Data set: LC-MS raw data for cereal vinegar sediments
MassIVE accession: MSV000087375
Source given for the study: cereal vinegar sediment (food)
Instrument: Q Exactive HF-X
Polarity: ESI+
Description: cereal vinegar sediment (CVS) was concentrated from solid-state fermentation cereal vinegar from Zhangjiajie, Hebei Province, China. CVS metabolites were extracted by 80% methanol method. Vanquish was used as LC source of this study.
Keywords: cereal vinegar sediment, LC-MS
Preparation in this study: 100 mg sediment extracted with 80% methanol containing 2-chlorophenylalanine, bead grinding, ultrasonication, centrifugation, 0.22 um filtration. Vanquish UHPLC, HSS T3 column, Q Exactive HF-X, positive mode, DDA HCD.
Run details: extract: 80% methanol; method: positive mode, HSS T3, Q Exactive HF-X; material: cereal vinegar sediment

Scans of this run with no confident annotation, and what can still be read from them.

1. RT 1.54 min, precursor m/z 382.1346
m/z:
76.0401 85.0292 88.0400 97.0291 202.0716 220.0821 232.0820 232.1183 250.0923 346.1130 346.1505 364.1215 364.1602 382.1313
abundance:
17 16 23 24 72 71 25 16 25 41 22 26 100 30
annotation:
[C2H6NO2+] [C4H5O2+] [C3H6NO2+] [C5H5O2+] [C8H12NO5+] [C8H14NO6+] [C9H14NO6+] [C10H18NO5+] [C9H16NO7+] - - - - -
Assignment: Ion formula C14H24NO11+; adduct and structure open. Confidence 1.00.

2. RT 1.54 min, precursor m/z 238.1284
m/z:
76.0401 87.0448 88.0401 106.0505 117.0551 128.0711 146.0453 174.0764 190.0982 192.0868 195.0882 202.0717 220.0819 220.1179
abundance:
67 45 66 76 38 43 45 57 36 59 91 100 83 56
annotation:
[C2H6NO2+] [C4H7O2+] [C3H6NO2+] [C3H8NO3+] [C5H9O3+] [C6H10NO2+] - [C7H12NO4+] - [C7H14NO5+] - - - -
Assignment: Tentative composition C9H20NO6+. Confidence 0.81.

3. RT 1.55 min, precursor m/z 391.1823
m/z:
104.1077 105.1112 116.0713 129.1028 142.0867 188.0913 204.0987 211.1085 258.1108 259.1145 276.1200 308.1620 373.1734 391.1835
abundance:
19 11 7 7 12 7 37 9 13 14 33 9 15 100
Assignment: Losses from the precursor: H2O to 373.1734. Candidate ion formulas, none certain: C15H27N4O8+ 0.56. The first would be C15H26N4O8 as [M+H]+. If C15H27N4O8+: fragments: 373.1734 C15H25N4O7+, 276.1200 C10H18N3O6+, 259.1145 C7H19N2O8+, 211.1085 C10H15N2O3+, 204.0987 C7H14N3O4+, 142.0867 C7H12NO2+, 129.1028 C6H13N2O+, 116.0713 C5H10NO2+, 104.1077 C5H14NO+. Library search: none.
